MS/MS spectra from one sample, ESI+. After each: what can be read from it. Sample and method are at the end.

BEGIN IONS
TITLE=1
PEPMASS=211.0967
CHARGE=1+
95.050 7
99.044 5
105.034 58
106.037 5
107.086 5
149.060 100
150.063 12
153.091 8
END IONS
[M+H]+ of C11H14O4, probably 2-(2-Hydroxyethoxy)ethyl benzoate, O=C(OCCOCCO)c1ccccc1. Likely class: Benzene and substituted derivatives. Confidence 0.73. tR 183 s.
Fragment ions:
95.050: C6H7O+
99.044: C5H7O2+
105.034: C7H5O+ benzoyl
107.086: C8H11+
149.060: C9H9O2+ (piece *CCOC(=O)c1ccccc1)
153.091: C9H13O2+ (loss of C2H2O2)
Ranked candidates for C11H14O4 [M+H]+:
2-(2-Hydroxyethoxy)ethyl benzoate, O=C(OCCOCCO)c1ccccc1, p=0.73
other, p=0.27

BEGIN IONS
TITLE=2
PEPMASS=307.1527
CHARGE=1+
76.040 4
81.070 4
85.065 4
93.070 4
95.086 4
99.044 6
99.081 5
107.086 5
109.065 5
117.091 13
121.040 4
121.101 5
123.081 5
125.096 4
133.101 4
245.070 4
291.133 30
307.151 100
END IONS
Tentative composition C15H24NaO5+. This scan alone may not settle the call. Confidence 0.72. tR 171 s.
Fragment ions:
81.070: C6H9+
85.065: C5H9O+
93.070: C7H9+
95.086: C7H11+
99.044: C5H7O2+
99.081: C6H11O+
107.086: C8H11+
109.065: C7H9O+
117.091: C6H13O2+
121.101: C9H13+
125.096: C8H13O+
133.101: C10H13+
307.151: C15H24NaO5+ precursor

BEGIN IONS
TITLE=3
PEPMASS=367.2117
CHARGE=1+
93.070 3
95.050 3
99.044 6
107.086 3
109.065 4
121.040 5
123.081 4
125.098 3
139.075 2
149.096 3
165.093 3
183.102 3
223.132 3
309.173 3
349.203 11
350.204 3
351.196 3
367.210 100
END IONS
Tentative composition C18H32NaO6+. Confidence 0.77. tR 168 s.
Fragment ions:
93.070: C7H9+
95.050: C6H7O+
99.044: C5H7O2+
107.086: C8H11+
109.065: C7H9O+
139.075: C8H11O2+
149.096: C10H13O+
183.102: C10H15O3+
223.132: C11H20NaO3+
367.210: C18H32NaO6+ precursor

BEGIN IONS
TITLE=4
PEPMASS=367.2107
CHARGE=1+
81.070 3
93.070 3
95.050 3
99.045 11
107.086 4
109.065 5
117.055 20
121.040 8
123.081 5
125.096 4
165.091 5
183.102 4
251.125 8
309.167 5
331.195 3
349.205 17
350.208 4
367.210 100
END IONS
Tentative composition C18H32NaO6+. Confidence 0.77. tR 186 s.
Fragment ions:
81.070: C6H9+
93.070: C7H9+
95.050: C6H7O+
99.045: C5H7O2+
107.086: C8H11+
109.065: C7H9O+
117.055: C5H9O3+
125.096: C8H13O+
165.091: C10H13O2+
183.102: C10H15O3+
251.125: C12H20NaO4+
309.167: C15H26NaO5+ (loss of C3H6O)
367.210: C18H32NaO6+ precursor

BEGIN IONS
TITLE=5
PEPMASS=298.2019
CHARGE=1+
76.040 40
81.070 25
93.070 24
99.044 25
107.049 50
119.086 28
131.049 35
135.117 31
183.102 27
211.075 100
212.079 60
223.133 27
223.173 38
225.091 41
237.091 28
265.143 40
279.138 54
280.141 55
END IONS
Tentative composition C16H28NO4+. tR 187 s.

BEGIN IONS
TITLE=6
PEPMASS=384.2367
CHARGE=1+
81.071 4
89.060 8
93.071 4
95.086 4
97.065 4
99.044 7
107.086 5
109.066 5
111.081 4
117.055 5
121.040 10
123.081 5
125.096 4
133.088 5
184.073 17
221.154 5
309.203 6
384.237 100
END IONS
By mass alone: 125.096 C8H13O+, 117.055 C5H9O3+, 111.081 C7H11O+, 107.086 C8H11+, 99.044 C5H7O2+, 97.065 C6H9O+, 95.086 C7H11+, 89.060 C4H9O2+. tR 182 s.

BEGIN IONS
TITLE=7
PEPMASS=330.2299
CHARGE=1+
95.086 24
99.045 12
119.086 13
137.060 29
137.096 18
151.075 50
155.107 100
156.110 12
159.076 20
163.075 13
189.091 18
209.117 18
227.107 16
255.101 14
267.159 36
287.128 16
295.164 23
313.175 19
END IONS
By mass alone: 119.086 C9H11+, 99.045 C5H7O2+, 95.086 C7H11+. tR 169 s.

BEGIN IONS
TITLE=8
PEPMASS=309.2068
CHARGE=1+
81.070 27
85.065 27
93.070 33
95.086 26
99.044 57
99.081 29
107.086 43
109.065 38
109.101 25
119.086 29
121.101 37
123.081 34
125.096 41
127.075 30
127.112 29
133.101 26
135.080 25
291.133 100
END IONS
Ion formula C18H29O4+; adduct and structure open. This scan alone may not settle the call. Confidence 0.95. tR 180 s.
Fragment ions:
81.070: C6H9+
85.065: C5H9O+
93.070: C7H9+
95.086: C7H11+
99.044: C5H7O2+
99.081: C6H11O+
107.086: C8H11+
109.065: C7H9O+
109.101: C8H13+
119.086: C9H11+
121.101: C9H13+
125.096: C8H13O+
127.075: C7H11O2+
127.112: C8H15O+
133.101: C10H13+
135.080: C9H11O+

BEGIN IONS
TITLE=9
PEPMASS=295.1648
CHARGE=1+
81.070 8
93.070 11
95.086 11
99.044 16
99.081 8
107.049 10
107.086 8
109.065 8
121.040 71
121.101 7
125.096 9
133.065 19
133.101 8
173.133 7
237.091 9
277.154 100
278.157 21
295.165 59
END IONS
Reads as metal adduct ion. Confidence 0.53. tR 172 s.

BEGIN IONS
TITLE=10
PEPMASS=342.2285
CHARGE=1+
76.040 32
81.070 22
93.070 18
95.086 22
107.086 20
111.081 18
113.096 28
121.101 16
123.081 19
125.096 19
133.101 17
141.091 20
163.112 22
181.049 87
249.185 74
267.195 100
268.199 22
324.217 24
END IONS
Tentative composition C18H32NO5+. Confidence 0.76. tR 184 s.
Fragment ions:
76.040: C2H6NO2+
81.070: C6H9+
93.070: C7H9+
95.086: C7H11+
107.086: C8H11+
111.081: C7H11O+
113.096: C7H13O+
121.101: C9H13+
125.096: C8H13O+
133.101: C10H13+
141.091: C8H13O2+
163.112: C11H15O+
181.049: C9H9O4+
249.185: C16H25O2+ (loss of C2H7NO3)
267.195: C16H27O3+ (loss of C2H5NO2)
324.217: C18H30NO4+ (loss of H2O)

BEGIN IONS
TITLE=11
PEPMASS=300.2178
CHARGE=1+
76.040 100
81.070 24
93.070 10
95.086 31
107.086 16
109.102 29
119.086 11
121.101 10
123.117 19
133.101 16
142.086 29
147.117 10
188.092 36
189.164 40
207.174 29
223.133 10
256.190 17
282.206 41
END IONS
A weak lead: FA 14:1;O amide of glycine, C16H29NO4, [M+H]+. Confidence 0.56. tR 179 s.
Fragment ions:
76.040: C2H6NO2+
81.070: C6H9+
93.070: C7H9+
95.086: C7H11+
107.086: C8H11+
109.102: C8H13+
119.086: C9H11+
121.101: C9H13+
123.117: C9H15+
133.101: C10H13+
142.086: C7H12NO2+
147.117: C11H15+
188.092: C8H14NO4+
189.164: C14H21+
207.174: C14H23O+ (loss of C2H7NO3)
223.133: C13H19O3+ (loss of C3H11NO)
256.190: C14H26NO3+ (loss of C2H4O)
282.206: C16H28NO3+ (loss of H2O)

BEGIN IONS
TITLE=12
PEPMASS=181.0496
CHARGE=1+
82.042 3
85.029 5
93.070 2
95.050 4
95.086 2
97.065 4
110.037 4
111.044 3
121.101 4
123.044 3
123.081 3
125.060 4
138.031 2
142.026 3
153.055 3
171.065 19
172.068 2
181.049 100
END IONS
Ion formula C9H9O4+; adduct and structure open. Possibly formed in the source. Confidence 1.00. tR 157 s.
Fragment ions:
85.029: C4H5O2+ (loss of C5H4O2)
93.070: C7H9+ (loss of C2O4)
95.050: C6H7O+ (loss of C3H2O3)
97.065: C6H9O+ (loss of C3O3)
110.037: C6H6O2+•
111.044: C6H7O2+ (loss of C3H2O2)
123.044: C7H7O2+ (loss of C2H2O2)
125.060: C7H9O2+ (loss of C2O2)
138.031: C7H6O3+•
142.026: C6H6O4+•
153.055: C8H9O3+ (loss of CO)
181.049: C9H9O4+ precursor

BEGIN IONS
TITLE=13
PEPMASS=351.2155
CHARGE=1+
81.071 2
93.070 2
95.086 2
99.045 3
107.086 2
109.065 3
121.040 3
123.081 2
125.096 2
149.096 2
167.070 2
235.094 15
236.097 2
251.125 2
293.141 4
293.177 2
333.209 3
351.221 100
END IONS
By mass alone: 125.096 C8H13O+, 109.065 C7H9O+, 107.086 C8H11+, 99.045 C5H7O2+, 95.086 C7H11+, 93.070 C7H9+, 81.071 C6H9+. tR 183 s.

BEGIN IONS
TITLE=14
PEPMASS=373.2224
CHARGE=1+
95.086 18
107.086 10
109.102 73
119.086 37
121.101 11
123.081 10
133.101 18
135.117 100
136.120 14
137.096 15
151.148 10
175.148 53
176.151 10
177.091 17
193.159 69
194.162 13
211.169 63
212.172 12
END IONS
Likely formula C19H32O7 ([M+H]+, ion C19H33O7+). Likely class: Fatty Acyls. Confidence 0.98. tR 165 s.
Fragment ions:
95.086: C7H11+
107.086: C8H11+
109.102: C8H13+
119.086: C9H11+
121.101: C9H13+
133.101: C10H13+
135.117: C10H15+
137.096: C9H13O+
151.148: C11H19+
175.148: C13H19+
177.091: C11H13O2+
193.159: C13H21O+
211.169: C13H23O2+
Ranked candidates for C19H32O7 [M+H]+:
CC1=CC(=O)CC(C)(C)C1CCC(C)OC1OC(CO)C(O)C(O)C1O, p=0.12
other, p=0.88

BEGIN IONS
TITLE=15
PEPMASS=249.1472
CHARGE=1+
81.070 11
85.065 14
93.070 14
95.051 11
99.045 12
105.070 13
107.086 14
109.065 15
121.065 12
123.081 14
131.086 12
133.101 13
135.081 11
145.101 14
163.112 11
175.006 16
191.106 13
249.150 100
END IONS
Tentative composition C15H21O3+. This scan alone may not settle the call. Confidence 0.68. tR 188 s.
Fragment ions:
81.070: C6H9+
85.065: C5H9O+
93.070: C7H9+
99.045: C5H7O2+
105.070: C8H9+
107.086: C8H11+
109.065: C7H9O+
121.065: C8H9O+
131.086: C10H11+
133.101: C10H13+
135.081: C9H11O+
145.101: C11H13+
163.112: C11H15O+ (loss of C4H6O2)
191.106: C12H15O2+ (loss of C3H6O)
249.150: C15H21O3+ precursor

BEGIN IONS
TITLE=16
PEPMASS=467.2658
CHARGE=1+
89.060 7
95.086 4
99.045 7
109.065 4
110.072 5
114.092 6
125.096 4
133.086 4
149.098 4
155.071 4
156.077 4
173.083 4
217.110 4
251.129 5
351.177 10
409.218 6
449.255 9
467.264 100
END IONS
Mass differences fit H2O to 449.255. By mass alone: 156.077 C6H10N3O2+, 155.071 C8H11O3+, 125.096 C8H13O+, 114.092 C6H12NO+, 110.072 C5H8N3+, 109.065 C7H9O+, 99.045 C5H7O2+, 95.086 C7H11+, 89.060 C4H9O2+. tR 185 s.

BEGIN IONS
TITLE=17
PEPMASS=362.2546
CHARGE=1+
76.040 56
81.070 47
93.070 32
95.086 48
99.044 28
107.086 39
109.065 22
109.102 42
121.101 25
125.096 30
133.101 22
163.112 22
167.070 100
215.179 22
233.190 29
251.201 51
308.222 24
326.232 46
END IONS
Likely formula C18H35NO6 ([M+H]+, ion C18H36NO6+). This scan alone may not settle the call. Confidence 0.80. tR 184 s.
Fragment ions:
76.040: C2H6NO2+
81.070: C6H9+
93.070: C7H9+
95.086: C7H11+
99.044: C5H7O2+
107.086: C8H11+
109.065: C7H9O+
109.102: C8H13+
121.101: C9H13+
125.096: C8H13O+
133.101: C10H13+
163.112: C11H15O+
167.070: C9H11O3+
215.179: C16H23+
233.190: C16H25O+
251.201: C16H27O2+
308.222: C18H30NO3+ (loss of 3 H2O)
326.232: C18H32NO4+ (loss of 2 H2O)
Ranked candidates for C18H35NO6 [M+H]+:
O=C(O)CNC(=O)CCCCCCCC(O)C(O)CCCCCCO (in silico), p=0.12
other, p=0.88

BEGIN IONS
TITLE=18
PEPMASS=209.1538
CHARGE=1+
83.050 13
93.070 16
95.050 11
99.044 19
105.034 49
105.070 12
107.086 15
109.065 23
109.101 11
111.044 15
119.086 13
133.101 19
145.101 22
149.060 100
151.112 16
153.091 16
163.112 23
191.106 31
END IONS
Likely formula C13H20O2 ([M+H]+, ion C13H21O2+). Confidence 0.82. tR 184 s.
Fragment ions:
83.050: C5H7O+
93.070: C7H9+
95.050: C6H7O+
99.044: C5H7O2+
105.034: C7H5O+
105.070: C8H9+
107.086: C8H11+
109.065: C7H9O+
109.101: C8H13+
111.044: C6H7O2+ (loss of C7H14)
119.086: C9H11+ (loss of C4H10O2)
133.101: C10H13+ (loss of C3H8O2)
145.101: C11H13+ (loss of C2H8O2)
151.112: C10H15O+ (loss of C3H6O)
153.091: C9H13O2+ (loss of C4H8)
163.112: C11H15O+ (loss of C2H6O)
Ranked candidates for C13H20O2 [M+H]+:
CC(=O)C=CC12OC1(C)CCCC2(C)C, p=0.12
CC1=CC(=O)CC(C)(C)C1C=CC(C)O, p=0.06
other, p=0.82

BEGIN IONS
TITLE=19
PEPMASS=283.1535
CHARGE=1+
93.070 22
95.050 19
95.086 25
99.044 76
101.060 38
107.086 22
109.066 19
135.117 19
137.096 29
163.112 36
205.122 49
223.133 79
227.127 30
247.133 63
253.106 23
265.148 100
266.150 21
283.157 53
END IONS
Mass differences fit 2 H2O to 247.133, C2H4O2 to 223.133, C6H10O4 to 137.096. By mass alone: 135.117 C10H15+, 107.086 C8H11+, 101.060 C5H9O2+, 99.044 C5H7O2+, 95.086 C7H11+, 95.050 C6H7O+, 93.070 C7H9+. tR 184 s.

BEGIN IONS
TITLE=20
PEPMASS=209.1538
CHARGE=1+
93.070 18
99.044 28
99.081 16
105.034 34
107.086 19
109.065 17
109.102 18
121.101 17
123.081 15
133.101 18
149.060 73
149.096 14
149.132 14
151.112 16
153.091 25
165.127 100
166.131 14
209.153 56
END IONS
Likely formula C13H20O2 ([M+H]+, ion C13H21O2+). Confidence 0.87. tR 189 s.
Fragment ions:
93.070: C7H9+
99.044: C5H7O2+
99.081: C6H11O+
105.034: C7H5O+
107.086: C8H11+
109.065: C7H9O+
109.102: C8H13+
121.101: C9H13+ (loss of C4H8O2)
133.101: C10H13+ (loss of C3H8O2)
149.096: C10H13O+ (loss of C3H8O)
149.132: C11H17+ (loss of C2H4O2)
151.112: C10H15O+ (loss of C3H6O)
153.091: C9H13O2+ (loss of C4H8)
165.127: C11H17O+ (loss of C2H4O)
209.153: C13H21O2+ precursor

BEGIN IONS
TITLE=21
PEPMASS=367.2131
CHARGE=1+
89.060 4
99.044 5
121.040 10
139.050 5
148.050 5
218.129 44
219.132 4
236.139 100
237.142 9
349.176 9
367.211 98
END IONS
Tentative composition C20H31O6+. This scan alone may not settle the call. tR 160 s.

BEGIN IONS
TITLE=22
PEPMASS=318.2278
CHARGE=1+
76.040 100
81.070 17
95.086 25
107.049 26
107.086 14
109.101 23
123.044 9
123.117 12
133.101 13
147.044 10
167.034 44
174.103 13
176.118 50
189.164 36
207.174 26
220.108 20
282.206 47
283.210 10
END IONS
Tentative composition C16H32NO5+. Confidence 0.51. tR 172 s.
Fragment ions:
76.040: C2H6NO2+
81.070: C6H9+
95.086: C7H11+
107.049: C7H7O+
107.086: C8H11+
109.101: C8H13+
123.044: C7H7O2+
123.117: C9H15+
133.101: C10H13+
147.044: C9H7O2+
189.164: C14H21+
207.174: C14H23O+
282.206: C16H28NO3+ (loss of 2 H2O)

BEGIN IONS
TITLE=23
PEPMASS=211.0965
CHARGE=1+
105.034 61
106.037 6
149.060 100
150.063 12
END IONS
[M+H]+ of C11H14O4, probably 2-(2-Hydroxyethoxy)ethyl benzoate, O=C(OCCOCCO)c1ccccc1. Likely class: Benzene and substituted derivatives. Confidence 0.76. tR 177 s.
Fragment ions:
105.034: C7H5O+ benzoyl
149.060: C9H9O2+ (piece *CCOC(=O)c1ccccc1)
Ranked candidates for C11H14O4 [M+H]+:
2-(2-Hydroxyethoxy)ethyl benzoate, O=C(OCCOCCO)c1ccccc1, p=0.76
other, p=0.24

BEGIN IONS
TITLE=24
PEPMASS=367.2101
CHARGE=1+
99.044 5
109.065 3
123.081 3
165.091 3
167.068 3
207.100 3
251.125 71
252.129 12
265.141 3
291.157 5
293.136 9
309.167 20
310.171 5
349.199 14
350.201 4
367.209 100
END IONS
Tentative composition C18H32NaO6+. This ion alone may not settle the call. Confidence 0.88. tR 180 s.
Fragment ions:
99.044: C5H7O2+
109.065: C7H9O+
165.091: C10H13O2+
167.068: C7H12NaO3+
207.100: C10H16NaO3+
251.125: C12H20NaO4+
265.141: C13H22NaO4+
291.157: C15H24NaO4+ (loss of C3H8O2)
293.136: C14H22NaO5+ (loss of C4H10O)
309.167: C15H26NaO5+ (loss of C3H6O)
349.199: C18H30NaO5+ (loss of H2O)
367.209: C18H32NaO6+ precursor

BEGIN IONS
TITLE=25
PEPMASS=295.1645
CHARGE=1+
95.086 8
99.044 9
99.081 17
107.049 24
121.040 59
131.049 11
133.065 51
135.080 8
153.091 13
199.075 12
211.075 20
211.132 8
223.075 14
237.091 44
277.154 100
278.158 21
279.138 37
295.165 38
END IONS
Reads as metal adduct ion. Confidence 0.53. tR 178 s.

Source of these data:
Sample origin: Homo sapiens
Acquired on: Q Exactive
Preparation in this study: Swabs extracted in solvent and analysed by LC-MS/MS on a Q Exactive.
Area: left
Material: skin swab
Title: MS Group 3 through 3
